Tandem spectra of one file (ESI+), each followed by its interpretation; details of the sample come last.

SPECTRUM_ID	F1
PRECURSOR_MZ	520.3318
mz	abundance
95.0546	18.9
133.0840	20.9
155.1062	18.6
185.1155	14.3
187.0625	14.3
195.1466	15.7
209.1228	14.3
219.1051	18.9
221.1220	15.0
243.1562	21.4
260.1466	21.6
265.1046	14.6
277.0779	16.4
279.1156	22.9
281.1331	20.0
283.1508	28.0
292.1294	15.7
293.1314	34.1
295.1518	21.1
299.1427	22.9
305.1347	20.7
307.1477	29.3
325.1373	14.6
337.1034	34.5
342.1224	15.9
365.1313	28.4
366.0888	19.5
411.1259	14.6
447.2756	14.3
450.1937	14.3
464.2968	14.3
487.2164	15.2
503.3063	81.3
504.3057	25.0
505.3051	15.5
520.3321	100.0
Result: Composition C22H50NO12+; not identified further. This scan alone may not settle the call. Retention 2.9 min.

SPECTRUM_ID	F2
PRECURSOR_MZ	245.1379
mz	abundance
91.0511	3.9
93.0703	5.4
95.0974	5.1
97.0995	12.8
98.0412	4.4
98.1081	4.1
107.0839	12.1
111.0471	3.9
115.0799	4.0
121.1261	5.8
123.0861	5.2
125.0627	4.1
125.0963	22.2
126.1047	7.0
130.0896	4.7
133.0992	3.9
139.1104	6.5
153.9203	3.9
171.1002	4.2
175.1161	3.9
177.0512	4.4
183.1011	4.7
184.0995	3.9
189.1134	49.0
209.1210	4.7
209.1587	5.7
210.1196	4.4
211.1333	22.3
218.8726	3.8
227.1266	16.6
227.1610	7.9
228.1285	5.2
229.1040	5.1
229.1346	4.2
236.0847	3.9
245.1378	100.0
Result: Tentative composition C12H21O5+. Retention 3.0 min.

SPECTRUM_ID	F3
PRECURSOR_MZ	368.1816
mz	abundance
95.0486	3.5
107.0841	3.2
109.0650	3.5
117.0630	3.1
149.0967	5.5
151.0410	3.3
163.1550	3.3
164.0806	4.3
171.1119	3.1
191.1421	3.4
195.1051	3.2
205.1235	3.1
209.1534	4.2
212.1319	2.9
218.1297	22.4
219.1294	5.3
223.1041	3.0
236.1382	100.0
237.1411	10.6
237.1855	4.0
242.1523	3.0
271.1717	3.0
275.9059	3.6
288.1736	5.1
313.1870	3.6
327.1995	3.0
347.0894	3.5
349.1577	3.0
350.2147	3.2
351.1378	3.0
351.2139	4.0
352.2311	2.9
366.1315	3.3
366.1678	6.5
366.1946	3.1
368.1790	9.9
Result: Tentative composition C17H26N3O6+. Retention 2.9 min.
Candidates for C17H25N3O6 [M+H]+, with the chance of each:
- 0.29 CCCC(=O)CC(C)=Cc1cn(C2OC(CO)C(O)C2O)c(=O)nc1N
- 0.71 none of these
Peak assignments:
- 164.0806 = C8H10N3O+
- 209.1534 = C13H21O2+
- 218.1297 = C14H18O2+•
- 236.1382 = C12H18N3O2+
- 368.1790 = C17H26N3O6+ (precursor)

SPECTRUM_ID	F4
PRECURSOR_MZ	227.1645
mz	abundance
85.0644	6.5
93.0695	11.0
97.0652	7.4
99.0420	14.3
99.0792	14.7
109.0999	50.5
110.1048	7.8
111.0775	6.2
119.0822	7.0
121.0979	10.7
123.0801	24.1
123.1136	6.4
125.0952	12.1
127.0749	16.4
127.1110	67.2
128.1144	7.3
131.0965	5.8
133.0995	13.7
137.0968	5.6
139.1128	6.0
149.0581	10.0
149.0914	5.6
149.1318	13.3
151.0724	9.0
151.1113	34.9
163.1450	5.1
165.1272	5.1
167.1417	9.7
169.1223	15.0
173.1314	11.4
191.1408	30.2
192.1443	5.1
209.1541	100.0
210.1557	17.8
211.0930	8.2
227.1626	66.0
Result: Likely formula C13H22O3 ([M+H]+, ion C13H23O3+). Retention 2.9 min.
Candidates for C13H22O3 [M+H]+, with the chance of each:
- 0.19 6,6-dimethyl-2,5,10-undecanetrione, CC(=O)CCCC(C)(C)C(=O)CCC(C)=O
- 0.81 none of these
Peak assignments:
- 85.0644 = C5H9O+
- 93.0695 = C7H9+
- 97.0652 = C6H9O+
- 99.0792 = C6H11O+
- 109.0999 = C8H13+
- 123.0801 = C8H11O+
- 125.0952 = C8H13O+
- 127.0749 = C7H11O2+
- 127.1110 = C8H15O+
- 149.1318 = C11H17+ (loss of C2H6O3)
- 151.1113 = C10H15O+ (loss of C3H8O2)
- 165.1272 = C11H17O+ (loss of C2H6O2)
- 167.1417 = C11H19O+ (loss of C2H4O2)
- 169.1223 = C10H17O2+ (loss of C3H6O)
- 173.1314 = C13H17+ (loss of 3 H2O)
- 227.1626 = C13H23O3+ (precursor)

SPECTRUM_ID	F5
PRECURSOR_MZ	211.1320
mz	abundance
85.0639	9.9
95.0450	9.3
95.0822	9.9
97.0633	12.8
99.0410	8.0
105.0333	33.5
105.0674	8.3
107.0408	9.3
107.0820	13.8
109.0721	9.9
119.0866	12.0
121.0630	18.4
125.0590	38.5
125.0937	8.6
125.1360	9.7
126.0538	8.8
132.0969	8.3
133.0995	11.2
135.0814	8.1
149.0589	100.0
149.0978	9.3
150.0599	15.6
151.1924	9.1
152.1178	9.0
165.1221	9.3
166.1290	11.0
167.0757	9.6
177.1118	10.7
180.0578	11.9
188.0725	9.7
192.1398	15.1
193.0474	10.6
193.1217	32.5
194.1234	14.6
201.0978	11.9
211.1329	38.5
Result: Composition C12H19O3+; not identified further. This scan alone may not settle the call. Retention 2.9 min.
Peak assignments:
- 85.0639 = C5H9O+
- 105.0333 = C7H5O+
- 125.0590 = C7H9O2+ (loss of C5H10O)
- 149.0589 = C9H9O2+ (loss of C3H10O)
- 193.1217 = C12H17O2+ (loss of H2O)
- 211.1329 = C12H19O3+ (precursor)

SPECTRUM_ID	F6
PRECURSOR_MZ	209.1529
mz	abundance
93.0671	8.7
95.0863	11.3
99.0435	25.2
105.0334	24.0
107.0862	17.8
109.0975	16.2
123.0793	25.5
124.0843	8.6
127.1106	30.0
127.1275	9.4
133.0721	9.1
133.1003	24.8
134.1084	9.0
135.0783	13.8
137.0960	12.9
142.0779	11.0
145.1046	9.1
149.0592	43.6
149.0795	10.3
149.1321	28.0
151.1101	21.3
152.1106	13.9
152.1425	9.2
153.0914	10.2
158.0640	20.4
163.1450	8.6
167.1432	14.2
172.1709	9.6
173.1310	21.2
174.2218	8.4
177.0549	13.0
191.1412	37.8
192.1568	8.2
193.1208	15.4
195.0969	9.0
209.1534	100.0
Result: Tentative composition C13H21O2+. Retention 3.0 min.

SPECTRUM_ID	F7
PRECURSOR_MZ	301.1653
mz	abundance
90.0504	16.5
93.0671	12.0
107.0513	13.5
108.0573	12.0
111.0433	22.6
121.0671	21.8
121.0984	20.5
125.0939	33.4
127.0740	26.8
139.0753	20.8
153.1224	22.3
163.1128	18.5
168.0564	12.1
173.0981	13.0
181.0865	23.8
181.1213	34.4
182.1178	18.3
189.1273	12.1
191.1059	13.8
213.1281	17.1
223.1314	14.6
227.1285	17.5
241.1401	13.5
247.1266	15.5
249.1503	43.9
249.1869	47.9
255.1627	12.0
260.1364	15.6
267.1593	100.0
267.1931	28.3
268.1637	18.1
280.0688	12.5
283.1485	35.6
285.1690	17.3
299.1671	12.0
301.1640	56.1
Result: Tentative composition C15H25O6+. Retention 3.3 min.

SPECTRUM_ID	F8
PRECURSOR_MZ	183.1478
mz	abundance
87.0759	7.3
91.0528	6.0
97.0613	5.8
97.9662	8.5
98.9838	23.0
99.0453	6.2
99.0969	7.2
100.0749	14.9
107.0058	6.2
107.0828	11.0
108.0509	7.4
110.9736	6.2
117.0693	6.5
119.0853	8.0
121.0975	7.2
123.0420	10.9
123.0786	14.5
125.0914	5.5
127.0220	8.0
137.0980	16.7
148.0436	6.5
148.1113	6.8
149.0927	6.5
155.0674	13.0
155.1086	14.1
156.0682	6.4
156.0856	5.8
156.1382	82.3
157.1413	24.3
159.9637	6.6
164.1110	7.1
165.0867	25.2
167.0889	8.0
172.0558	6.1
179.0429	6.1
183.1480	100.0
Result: By mass alone: 156.1382 C9H18NO+. Formula: undetermined. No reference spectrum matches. Retention 3.3 min.

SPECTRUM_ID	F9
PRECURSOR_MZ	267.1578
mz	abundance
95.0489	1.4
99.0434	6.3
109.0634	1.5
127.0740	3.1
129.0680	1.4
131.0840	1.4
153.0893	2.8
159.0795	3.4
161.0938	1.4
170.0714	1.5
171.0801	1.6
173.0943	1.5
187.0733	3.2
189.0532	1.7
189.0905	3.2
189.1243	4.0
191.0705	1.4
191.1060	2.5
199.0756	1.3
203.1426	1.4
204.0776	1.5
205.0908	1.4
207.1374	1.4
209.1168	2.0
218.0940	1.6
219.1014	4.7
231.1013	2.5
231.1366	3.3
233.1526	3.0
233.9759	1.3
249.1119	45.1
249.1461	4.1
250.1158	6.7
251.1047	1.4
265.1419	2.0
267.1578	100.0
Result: Tentative composition C15H23O4+. This scan alone may not settle the call. Retention 2.9 min.

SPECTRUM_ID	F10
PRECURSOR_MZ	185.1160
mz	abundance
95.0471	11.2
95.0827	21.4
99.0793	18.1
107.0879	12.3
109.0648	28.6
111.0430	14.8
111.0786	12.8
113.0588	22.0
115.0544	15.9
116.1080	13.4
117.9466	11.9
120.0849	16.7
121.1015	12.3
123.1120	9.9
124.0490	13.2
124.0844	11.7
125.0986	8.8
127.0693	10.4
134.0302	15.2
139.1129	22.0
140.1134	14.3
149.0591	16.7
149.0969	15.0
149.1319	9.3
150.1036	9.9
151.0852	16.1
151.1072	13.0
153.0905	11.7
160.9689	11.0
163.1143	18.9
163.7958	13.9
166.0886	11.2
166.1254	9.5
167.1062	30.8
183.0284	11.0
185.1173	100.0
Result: By mass alone: 121.1015 C9H13+, 109.0648 C7H9O+. Formula: undetermined. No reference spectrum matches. Retention 3.0 min.

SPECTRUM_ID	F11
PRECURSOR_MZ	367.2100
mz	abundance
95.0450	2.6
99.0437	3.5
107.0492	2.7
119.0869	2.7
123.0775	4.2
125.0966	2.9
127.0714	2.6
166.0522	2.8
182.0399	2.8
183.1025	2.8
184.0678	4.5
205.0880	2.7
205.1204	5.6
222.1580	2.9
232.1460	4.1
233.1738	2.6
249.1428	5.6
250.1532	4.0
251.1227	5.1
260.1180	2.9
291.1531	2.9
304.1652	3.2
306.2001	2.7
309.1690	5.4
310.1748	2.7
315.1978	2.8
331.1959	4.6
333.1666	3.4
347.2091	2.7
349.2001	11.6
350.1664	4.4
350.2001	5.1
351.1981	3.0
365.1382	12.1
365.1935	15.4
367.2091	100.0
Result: Tentative composition C18H32NaO6+. This scan alone may not settle the call. Retention 3.4 min.

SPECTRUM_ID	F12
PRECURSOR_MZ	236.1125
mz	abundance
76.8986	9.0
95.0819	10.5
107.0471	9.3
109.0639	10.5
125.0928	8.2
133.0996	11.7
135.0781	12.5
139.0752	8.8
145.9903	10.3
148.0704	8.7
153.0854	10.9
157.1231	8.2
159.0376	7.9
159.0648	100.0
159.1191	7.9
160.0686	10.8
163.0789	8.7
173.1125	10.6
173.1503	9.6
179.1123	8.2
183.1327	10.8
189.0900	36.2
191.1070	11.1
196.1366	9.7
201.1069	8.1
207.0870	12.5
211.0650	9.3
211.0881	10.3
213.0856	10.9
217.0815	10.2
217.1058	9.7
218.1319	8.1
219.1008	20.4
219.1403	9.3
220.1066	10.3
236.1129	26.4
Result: Tentative composition C9H18NO6+. This scan alone may not settle the call. Retention 3.0 min.

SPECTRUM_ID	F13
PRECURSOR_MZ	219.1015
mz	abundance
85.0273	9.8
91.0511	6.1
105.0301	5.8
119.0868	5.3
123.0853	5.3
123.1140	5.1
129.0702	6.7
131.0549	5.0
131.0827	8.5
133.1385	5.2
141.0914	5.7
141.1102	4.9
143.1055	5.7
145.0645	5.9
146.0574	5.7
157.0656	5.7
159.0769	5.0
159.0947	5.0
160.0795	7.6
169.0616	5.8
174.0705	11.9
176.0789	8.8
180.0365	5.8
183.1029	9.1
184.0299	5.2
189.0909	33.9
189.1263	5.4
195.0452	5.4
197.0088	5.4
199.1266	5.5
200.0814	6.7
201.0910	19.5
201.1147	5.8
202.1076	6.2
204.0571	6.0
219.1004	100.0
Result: Composition C13H15O3+; not identified further. Retention 2.8 min.

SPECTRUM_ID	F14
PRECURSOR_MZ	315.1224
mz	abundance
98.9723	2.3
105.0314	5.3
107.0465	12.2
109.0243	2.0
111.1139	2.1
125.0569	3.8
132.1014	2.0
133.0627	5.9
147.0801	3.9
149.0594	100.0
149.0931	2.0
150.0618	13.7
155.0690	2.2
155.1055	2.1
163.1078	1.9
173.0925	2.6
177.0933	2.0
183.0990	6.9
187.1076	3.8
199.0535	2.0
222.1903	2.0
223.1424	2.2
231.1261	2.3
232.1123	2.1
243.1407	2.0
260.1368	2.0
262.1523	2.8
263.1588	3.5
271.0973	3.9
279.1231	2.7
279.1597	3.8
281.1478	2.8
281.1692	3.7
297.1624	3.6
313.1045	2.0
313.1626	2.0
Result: Tentative composition C18H19O5+. Retention 3.2 min.
Candidates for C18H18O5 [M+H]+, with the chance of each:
- 0.13 Diethylene glycol dibenzoate, O=C(OCCOCCOC(=O)c1ccccc1)c1ccccc1
- 0.87 none of these
Peak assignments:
- 149.0594 = C9H9O2+

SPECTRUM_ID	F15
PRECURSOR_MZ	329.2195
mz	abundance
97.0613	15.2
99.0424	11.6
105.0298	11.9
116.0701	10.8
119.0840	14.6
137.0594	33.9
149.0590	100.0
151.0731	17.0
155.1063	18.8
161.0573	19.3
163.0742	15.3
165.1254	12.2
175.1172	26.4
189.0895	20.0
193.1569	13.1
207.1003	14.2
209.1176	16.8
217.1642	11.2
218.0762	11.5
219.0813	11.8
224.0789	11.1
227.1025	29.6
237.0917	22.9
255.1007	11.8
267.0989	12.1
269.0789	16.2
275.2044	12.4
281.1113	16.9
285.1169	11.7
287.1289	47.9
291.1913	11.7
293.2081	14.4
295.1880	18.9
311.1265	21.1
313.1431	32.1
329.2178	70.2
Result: Likely formula C15H28N4O4 ([M+H]+, ion C15H29N4O4+). Likely class: Carboxylic acids and derivatives. This scan alone may not settle the call. Retention 2.9 min.
Peak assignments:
- 105.0298 = C2H5N2O3+
- 116.0701 = C5H10NO2+
- 137.0594 = C8H9O2+
- 149.0590 = C9H9O2+
- 151.0731 = C7H9N3O+•
- 155.1063 = C9H15O2+
- 161.0573 = C8H7N3O+•
- 163.0742 = C10H11O2+
- 165.1254 = C9H15N3+•
- 175.1172 = C6H15N4O2+
- 189.0895 = C12H13O2+
- 193.1569 = C13H21O+
- 207.1003 = C12H15O3+
- 209.1176 = C12H17O3+
- 217.1642 = C9H21N4O2+
- 227.1025 = C10H15N2O4+
- 295.1880 = C15H25N3O3+•
- 329.2178 = C15H29N4O4+ (precursor)

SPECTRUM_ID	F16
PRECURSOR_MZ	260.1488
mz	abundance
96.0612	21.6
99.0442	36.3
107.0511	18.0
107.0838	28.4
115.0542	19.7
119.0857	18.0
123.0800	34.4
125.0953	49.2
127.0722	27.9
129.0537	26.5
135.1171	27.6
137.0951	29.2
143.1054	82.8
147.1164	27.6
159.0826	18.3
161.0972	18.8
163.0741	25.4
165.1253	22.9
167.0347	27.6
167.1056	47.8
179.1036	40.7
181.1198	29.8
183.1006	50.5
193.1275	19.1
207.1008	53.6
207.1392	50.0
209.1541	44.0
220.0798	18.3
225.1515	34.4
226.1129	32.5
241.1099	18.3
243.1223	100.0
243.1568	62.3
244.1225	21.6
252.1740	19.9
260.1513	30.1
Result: Tentative composition C12H22NO5+. Much of the strong signal is not assigned to this ion. Retention 2.9 min.

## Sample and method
Organism or sample type: Homo sapiens
Instrument: maXis
Preparation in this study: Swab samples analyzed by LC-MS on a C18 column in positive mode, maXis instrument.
Sample: material: skin swab, head; method: C18 column, positive mode, maXis
Study: Surferbiome London
